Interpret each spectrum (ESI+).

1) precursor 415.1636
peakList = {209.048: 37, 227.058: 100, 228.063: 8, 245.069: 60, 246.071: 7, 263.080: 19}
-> Reads as metal adduct ion. A better scan would help confirm this. Observed at 3.6 min.

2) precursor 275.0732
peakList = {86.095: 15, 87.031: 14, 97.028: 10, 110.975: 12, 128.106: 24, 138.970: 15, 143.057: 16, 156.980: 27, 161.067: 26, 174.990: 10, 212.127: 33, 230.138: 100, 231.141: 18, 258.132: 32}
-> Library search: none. No formula scored well. Observed at 0.3 min.

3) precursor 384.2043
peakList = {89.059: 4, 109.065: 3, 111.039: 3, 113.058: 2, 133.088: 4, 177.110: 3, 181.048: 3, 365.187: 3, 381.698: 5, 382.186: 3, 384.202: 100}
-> Ion formula probably C19H30NO7+. The call may need more than this one scan. Observed at 3.6 min.
Annotated peaks: 384.202 C19H30NO7+ (precursor) | 181.048 C9H9O4+ | 177.110 C8H17O4+ | 133.088 C6H13O3+ | 109.065 C7H9O+ | 89.059 C4H9O2+

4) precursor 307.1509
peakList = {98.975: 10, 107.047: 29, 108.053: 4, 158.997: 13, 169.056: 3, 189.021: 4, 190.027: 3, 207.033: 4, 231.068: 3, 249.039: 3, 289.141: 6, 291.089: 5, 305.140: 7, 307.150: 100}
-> Ion formula probably C15H24NaO5+. A better scan would help confirm this. Observed at 3.6 min.

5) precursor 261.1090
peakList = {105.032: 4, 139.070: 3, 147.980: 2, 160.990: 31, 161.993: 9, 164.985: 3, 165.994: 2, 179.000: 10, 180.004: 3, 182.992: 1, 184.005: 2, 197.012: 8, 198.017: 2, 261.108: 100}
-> Reads as calcium adduct ion (CaC10H23NO2S+). Observed at 4.6 min.

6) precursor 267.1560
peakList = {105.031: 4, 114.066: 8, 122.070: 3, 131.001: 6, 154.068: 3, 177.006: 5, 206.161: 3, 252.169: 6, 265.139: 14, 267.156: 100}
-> Composition C13H24NaO4+; not identified further. A better scan would help confirm this. Observed at 3.2 min.

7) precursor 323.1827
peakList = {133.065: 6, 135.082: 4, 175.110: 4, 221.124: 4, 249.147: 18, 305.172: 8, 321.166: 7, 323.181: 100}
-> Ion formula probably C16H28NaO5+. A better scan would help confirm this. Observed at 4.1 min.
Annotated peaks: 323.181 C16H28NaO5+ (precursor) | 305.172 C16H26NaO4+ (H2O lost) | 135.082 C9H11O+ | 133.065 C9H9O+

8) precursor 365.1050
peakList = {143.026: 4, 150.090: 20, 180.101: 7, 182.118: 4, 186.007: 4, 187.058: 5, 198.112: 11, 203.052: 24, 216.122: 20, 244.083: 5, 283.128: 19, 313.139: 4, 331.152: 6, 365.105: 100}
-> Composition C12H22NaO11+; not identified further. A better scan would help confirm this. Observed at 0.2 min.

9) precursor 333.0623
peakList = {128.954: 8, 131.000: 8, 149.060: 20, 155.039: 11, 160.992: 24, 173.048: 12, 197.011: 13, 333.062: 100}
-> Likely Sulfadimethoxine, COc1cc(NS(=O)(=O)c2ccc(N)cc2)nc(OC)n1 (C12H14N4O4S, [M+Na]+). Class: Benzene and substituted derivatives. Another ion of the same compound would help confirm this. Observed at 3.9 min.
Annotated peaks: 333.062 C12H14N4NaO4S+ (precursor) | 149.060 C9H9O2+

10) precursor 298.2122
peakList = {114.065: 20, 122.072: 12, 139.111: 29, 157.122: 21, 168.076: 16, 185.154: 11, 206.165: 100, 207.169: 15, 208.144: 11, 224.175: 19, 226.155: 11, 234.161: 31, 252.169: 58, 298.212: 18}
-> C15H28N3O3+; most likely C15H27N3O3 as [M+H]+. No structure assigned. Observed at 4.0 min.
Annotated peaks: 298.212 C15H28N3O3+ (precursor) | 252.169 C13H22N3O2+ (C2H6O lost) | 234.161 C13H20N3O+ (C2H8O2 lost) | 226.155 C11H20N3O2+ (C4H8O lost) | 224.175 C12H22N3O+ (C3H6O2 lost) | 208.144 C11H18N3O+ (C4H10O2 lost) | 206.165 C12H20N3+ (C3H8O3 lost) | 185.154 C11H21O2+ | 168.076 C7H10N3O2+ | 157.122 C9H17O2+ | 122.072 C6H8N3+ | 114.065 C4H8N3O+

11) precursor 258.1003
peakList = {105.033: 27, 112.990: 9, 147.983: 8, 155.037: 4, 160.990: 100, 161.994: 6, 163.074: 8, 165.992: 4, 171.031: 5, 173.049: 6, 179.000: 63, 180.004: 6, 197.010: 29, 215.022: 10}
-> Reads as metal adduct ion. Observed at 4.6 min.

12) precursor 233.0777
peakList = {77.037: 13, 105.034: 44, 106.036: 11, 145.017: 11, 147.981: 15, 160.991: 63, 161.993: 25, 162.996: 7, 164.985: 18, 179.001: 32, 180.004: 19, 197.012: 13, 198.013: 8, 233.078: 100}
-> Composition C11H14NaO4+; not identified further. Some main peaks are unassigned, so the spectrum may be mixed. Observed at 3.7 min.

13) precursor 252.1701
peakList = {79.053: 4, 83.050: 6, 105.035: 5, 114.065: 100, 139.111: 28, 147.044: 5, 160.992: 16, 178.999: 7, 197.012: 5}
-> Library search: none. Formula candidates: C13H22N3O2+ (score 0.30, explains 55%). Observed at 3.4 min.

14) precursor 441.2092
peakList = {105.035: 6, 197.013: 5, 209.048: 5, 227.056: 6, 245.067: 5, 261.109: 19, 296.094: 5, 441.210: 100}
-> C20H34NaO9+; most likely C20H34O9 as [M+Na]+. No structure assigned. A better scan would help confirm this. Observed at 4.6 min.
Annotated peaks: 441.210 C20H34NaO9+ (precursor) | 261.109 C13H18NaO4+ | 245.067 C10H13O7+ | 227.056 C10H11O6+ | 105.035 C7H5O+

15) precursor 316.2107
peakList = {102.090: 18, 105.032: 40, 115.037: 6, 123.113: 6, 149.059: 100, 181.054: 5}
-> A weak lead: CAR 9:1;O, C16H29NO5, [M+H]+. A better scan would help confirm this. Observed at 2.4 min.
Annotated peaks: 149.059 C9H9O2+ | 105.032 C7H5O+ | 102.090 C5H12NO+

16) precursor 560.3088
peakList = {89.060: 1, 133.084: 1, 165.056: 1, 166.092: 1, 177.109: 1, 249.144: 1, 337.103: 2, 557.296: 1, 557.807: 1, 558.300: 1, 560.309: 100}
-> Ion formula probably C27H46NO11+. A better scan would help confirm this. Observed at 4.0 min.

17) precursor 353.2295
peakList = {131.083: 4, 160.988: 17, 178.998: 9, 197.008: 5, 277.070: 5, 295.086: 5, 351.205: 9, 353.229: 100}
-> Ion formula probably C18H34NaO5+. Observed at 4.6 min.

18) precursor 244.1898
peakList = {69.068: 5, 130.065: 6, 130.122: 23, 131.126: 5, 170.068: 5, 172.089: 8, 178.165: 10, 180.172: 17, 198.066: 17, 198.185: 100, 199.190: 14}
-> C13H26NO3+; most likely C13H25NO3 as [M+H]+. No structure assigned. Class: Carboxylic acids and derivatives. A better scan would help confirm this. Observed at 3.5 min.
Annotated peaks: 198.185 C12H24NO+ (CH2O2 lost) | 130.122 C7H16NO+

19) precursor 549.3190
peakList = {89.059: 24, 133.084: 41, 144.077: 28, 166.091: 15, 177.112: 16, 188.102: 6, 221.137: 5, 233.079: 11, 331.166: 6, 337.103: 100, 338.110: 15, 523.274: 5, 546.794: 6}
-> Ion formula probably C23H49O14+. A better scan would help confirm this. Some main peaks are unassigned, so the spectrum may be mixed. Observed at 4.0 min.

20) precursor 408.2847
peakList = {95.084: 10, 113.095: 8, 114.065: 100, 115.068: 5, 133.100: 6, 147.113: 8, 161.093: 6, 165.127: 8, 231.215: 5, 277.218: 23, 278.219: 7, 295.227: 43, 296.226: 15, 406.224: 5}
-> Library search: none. Formula candidates: C22H38N3O4+ (score 0.17, explains 84%). Observed at 4.9 min.

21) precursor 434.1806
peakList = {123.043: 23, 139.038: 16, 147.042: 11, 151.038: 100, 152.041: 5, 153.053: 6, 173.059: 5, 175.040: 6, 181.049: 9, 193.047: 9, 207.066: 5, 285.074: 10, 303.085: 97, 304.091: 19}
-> Ion formula probably C22H28NO8+. Observed at 2.9 min.
Annotated peaks: 303.085 C16H15O6+ | 285.074 C16H13O5+ | 207.066 C11H11O4+ | 181.049 C9H9O4+ | 175.040 C10H7O3+ | 173.059 C11H9O2+ | 153.053 C8H9O3+ | 151.038 C8H7O3+ | 147.042 C9H7O2+ | 139.038 C7H7O3+ | 123.043 C7H7O2+

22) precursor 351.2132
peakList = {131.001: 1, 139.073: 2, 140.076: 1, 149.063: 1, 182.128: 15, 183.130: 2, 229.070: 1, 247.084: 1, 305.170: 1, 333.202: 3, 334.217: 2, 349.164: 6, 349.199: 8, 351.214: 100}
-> Ion formula probably C18H32NaO5+. A better scan would help confirm this. Observed at 4.2 min.
Annotated peaks: 351.214 C18H32NaO5+ (precursor) | 333.202 C18H30NaO4+ (H2O lost) | 305.170 C16H26NaO4+ (C2H6O lost) | 139.073 C6H12NaO2+
Candidates for C18H32O5 [M+Na]+, with the chance of each: 0.19 Aspicilin, CC1CCCCCCCCCCC(O)C(O)C(O)C=CC(=O)O1 | 0.81 none of these

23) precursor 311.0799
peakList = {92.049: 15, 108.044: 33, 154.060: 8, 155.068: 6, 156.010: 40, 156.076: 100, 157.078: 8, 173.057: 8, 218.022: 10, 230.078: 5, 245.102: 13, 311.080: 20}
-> Likely Sulfadimethoxine, COc1cc(NS(=O)(=O)c2ccc(N)cc2)nc(OC)n1 (C12H14N4O4S, [M+H]+). Class: Benzene and substituted derivatives. Observed at 3.9 min.
Annotated peaks: 311.080 C12H15N4O4S+ (precursor) | 245.102 C12H13N4O2+ (H2O2S lost) | 173.057 C6H9N2O4+ | 156.076 C6H10N3O2+ (*Nc1cc(OC)nc(OC)n1) | 154.060 C6H8N3O2+ (*Nc1cc(OC)nc(OC)n1) | 108.044 C6H6NO+ | 92.049 C6H6N+ (*c1ccc(N)cc1)
Candidates for C12H14N4O4S [M+H]+, with the chance of each: 0.79 Sulfadimethoxine, COc1cc(NS(=O)(=O)c2ccc(N)cc2)nc(OC)n1 | 0.09 sulphamoprine, COc1cc(OC)nc(NS(=O)(=O)c2ccc(N)cc2)n1 | 0.05 Sulfadoxine, COc1ncnc(NS(=O)(=O)c2ccc(N)cc2)c1OC | 0.07 none of these

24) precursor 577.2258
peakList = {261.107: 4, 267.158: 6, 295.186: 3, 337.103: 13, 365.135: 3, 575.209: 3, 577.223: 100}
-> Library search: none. Formula candidates: C22H42O15P+ (score 0.18, explains 100%); C24H37N2O14+ (score 0.11, explains 100%). Observed at 3.5 min.

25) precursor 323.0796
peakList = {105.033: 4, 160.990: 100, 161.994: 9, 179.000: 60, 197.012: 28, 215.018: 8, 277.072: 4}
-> Reads as metal adduct ion. Observed at 4.6 min.

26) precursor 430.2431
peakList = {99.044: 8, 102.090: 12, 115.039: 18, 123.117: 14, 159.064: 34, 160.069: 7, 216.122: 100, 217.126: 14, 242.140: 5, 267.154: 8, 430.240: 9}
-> Likely COC(=O)CCC(=O)OCCN1C(C)(C)CC(OC(=O)CCC(=O)OC)CC1(C)C (C21H35NO8, [M+H]+). Class: Carboxylic acids and derivatives. Observed at 3.4 min.
Annotated peaks: 430.240 C21H36NO8+ (precursor) | 242.140 C12H20NO4+ | 216.122 C10H18NO4+ | 159.064 C7H11O4+ (*CCOC(=O)CCC(=O)OC) | 123.117 C9H15+ | 115.039 C5H7O3+ (*C(=O)CCC(=O)OC) | 102.090 C5H12NO+ | 99.044 C5H7O2+
Candidates for C21H35NO8 [M+H]+, with the chance of each: 0.78 COC(=O)CCC(=O)OCCN1C(C)(C)CC(OC(=O)CCC(=O)OC)CC1(C)C | 0.22 none of these

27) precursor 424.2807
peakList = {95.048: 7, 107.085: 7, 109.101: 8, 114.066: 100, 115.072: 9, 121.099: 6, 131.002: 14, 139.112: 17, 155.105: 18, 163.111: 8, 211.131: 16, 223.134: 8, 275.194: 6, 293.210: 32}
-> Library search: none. Formula candidates: C22H38N3O5+ (score 0.19, explains 90%). Observed at 4.3 min.

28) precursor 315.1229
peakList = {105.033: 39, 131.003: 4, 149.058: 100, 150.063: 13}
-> Ion formula probably C18H19O5+. A better scan would help confirm this. Some main peaks are unassigned, so the spectrum may be mixed. Observed at 2.3 min.

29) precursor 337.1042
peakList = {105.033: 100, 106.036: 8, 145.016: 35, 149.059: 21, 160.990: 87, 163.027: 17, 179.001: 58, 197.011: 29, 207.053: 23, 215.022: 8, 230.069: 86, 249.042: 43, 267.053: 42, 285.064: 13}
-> Ion formula probably C18H18NaO5+. The call may need more than this one scan. Some main peaks are unassigned, so the spectrum may be mixed. Observed at 3.7 min.

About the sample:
Organism: Homo sapiens
Acquired on: maXis
Study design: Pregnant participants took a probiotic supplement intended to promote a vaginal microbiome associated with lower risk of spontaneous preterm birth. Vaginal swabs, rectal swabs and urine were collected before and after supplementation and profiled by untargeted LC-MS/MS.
Material: vaginal swab
Treatment: before probiotic supplement
Method: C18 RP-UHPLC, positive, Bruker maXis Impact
Clinical group: pregnant
Dataset: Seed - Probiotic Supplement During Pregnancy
